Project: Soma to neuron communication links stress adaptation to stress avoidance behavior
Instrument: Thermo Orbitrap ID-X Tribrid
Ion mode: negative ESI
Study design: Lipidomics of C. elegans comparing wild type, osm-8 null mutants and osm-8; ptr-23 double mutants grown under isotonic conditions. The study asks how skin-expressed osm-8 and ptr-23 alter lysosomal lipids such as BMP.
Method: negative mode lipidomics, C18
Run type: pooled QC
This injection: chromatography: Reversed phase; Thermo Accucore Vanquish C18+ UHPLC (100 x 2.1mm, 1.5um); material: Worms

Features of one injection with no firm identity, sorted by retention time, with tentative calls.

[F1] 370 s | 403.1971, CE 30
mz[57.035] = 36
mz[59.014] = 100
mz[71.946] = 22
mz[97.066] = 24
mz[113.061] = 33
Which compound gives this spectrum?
Tentative composition C19H31O9-. The spectrum may be mixed.
Annotated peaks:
- 113.061 C6H9O2-
- 97.066 C6H9O-
- 59.014 C2H3O2-
- 57.035 C3H5O-

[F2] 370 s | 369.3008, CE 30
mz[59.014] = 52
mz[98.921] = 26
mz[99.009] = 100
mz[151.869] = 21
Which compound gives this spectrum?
Tentative composition C22H41O4-. The spectrum may be mixed.
Annotated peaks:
- 99.009 C4H3O3-
- 59.014 C2H3O2-

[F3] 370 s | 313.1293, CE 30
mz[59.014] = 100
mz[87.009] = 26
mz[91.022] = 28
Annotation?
The ion is C15H21O7-. This scan alone may not settle the call. The spectrum may be mixed.
Annotated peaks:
- 87.009 C3H3O3-
- 59.014 C2H3O2-

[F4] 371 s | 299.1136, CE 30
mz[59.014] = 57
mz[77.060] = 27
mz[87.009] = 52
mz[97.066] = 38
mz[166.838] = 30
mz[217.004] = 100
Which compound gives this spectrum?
Tentative composition C14H19O7-. This scan alone may not settle the call. The spectrum may be mixed.
Annotated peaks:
- 97.066 C6H9O-
- 87.009 C3H3O3-
- 77.060 C3H9O2-
- 59.014 C2H3O2-

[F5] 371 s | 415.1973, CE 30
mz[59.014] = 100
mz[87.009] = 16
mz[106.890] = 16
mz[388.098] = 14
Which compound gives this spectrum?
The ion is C20H31O9-. This scan alone may not settle the call. The spectrum may be mixed.
Annotated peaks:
- 87.009 C3H3O3-
- 59.014 C2H3O2-

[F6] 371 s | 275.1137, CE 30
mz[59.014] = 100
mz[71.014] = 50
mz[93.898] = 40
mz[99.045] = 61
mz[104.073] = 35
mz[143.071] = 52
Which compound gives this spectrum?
Tentative composition C12H19O7-. This scan alone may not settle the call. The spectrum may be mixed.
Annotated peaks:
- 143.071 C7H11O3- loss of C5H8O4
- 99.045 C5H7O2- loss of C7H12O5
- 71.014 C3H3O2-
- 59.014 C2H3O2-

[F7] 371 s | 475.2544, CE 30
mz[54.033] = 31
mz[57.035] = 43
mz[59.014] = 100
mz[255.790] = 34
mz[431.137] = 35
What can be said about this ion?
Tentative composition C23H39O10-. The spectrum may be mixed.
Annotated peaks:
- 59.014 C2H3O2-
- 57.035 C3H5O-

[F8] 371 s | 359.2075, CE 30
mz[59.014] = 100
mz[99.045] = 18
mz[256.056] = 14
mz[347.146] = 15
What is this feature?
Tentative composition C18H31O7-. The spectrum may be mixed.
Annotated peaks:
- 99.045 C5H7O2-
- 59.014 C2H3O2-

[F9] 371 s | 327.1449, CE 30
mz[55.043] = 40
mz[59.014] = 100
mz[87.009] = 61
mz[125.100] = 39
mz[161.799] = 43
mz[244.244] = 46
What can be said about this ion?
Tentative composition C16H23O7-. This scan alone may not settle the call. The spectrum may be mixed.

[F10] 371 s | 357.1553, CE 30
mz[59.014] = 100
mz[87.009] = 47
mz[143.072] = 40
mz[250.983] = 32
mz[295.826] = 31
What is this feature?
Tentative composition C17H25O8-. The spectrum may be mixed.
Annotated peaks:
- 143.072 C7H11O3-
- 87.009 C3H3O3-
- 59.014 C2H3O2-

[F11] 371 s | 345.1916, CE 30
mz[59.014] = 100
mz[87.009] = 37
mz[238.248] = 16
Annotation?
Tentative composition C17H29O7-. The spectrum may be mixed.
Annotated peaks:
- 87.009 C3H3O3-
- 59.014 C2H3O2-

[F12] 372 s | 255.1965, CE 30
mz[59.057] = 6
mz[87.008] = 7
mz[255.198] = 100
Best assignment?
Tentative composition C15H27O3-. This scan alone may not settle the call. The spectrum may be mixed.
Ranked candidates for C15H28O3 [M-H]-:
- CC1CCC(CCCC(C)(O)CC(=O)O)C1(C)C: 0.13
- something else: 0.87
Annotated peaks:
- 255.198 C15H27O3- (precursor)
- 87.008 C3H3O3- loss of C12H24

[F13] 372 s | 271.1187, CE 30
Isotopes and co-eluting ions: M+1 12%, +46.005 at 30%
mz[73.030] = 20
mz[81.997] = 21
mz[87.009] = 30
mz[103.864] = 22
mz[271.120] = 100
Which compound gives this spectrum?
The ion is C13H19O6-. This scan alone may not settle the call.
Annotated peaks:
- 271.120 C13H19O6- (precursor)
- 87.009 C3H3O3- loss of C10H16O3
- 73.030 C3H5O2- loss of C10H14O4

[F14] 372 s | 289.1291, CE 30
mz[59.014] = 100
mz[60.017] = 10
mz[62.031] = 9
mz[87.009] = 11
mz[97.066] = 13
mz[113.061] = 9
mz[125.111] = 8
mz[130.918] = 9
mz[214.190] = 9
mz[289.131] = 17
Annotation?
Tentative composition C13H21O7-. The spectrum may be mixed.
Annotated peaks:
- 289.131 C13H21O7- (precursor)
- 113.061 C6H9O2- loss of C7H12O5
- 97.066 C6H9O- loss of C7H12O6
- 87.009 C3H3O3-
- 59.014 C2H3O2-

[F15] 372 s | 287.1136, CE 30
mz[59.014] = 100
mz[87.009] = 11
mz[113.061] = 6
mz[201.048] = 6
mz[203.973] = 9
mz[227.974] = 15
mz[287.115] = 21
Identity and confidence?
Tentative composition C13H19O7-. The spectrum may be mixed.
Annotated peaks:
- 287.115 C13H19O7- (precursor)
- 113.061 C6H9O2- loss of C7H10O5
- 87.009 C3H3O3-
- 59.014 C2H3O2-

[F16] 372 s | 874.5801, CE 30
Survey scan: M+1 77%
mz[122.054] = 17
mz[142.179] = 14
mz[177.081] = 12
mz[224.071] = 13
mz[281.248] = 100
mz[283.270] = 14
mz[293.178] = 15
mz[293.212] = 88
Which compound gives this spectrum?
Tentative composition C46H85NO12P-.
Annotated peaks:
- 293.212 C18H29O3-
- 293.178 C20H23NO-•
- 281.248 C18H33O2-
- 224.071 C14H10NO2-

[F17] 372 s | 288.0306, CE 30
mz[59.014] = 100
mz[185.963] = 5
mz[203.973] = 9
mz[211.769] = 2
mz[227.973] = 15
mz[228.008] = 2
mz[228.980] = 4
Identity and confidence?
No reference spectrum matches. Formula candidates: C11H12Cl2N3O2- 0.58. The first would be C11H13Cl2N3O2 as [M-H]-. If C11H12Cl2N3O2-: assigned ions: 227.973 C8H4Cl2N3O-, 203.973 C6H4Cl2N3O-, 185.963 C6H2Cl2N3-, 59.014 C2H3O2-. The spectrum may be mixed.

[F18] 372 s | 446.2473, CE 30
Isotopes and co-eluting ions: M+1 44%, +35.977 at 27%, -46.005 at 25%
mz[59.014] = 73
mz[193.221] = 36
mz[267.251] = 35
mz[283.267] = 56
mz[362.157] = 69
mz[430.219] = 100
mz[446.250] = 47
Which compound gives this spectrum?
Tentative composition C22H37O9-. What was isolated is the M+1 isotope of that ion.

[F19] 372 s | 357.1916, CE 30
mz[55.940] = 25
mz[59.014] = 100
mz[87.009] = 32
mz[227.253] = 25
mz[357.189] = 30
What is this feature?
Tentative composition C18H29O7-. The spectrum may be mixed.
Annotated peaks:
- 357.189 C18H29O7- (precursor)
- 87.009 C3H3O3-
- 59.014 C2H3O2-
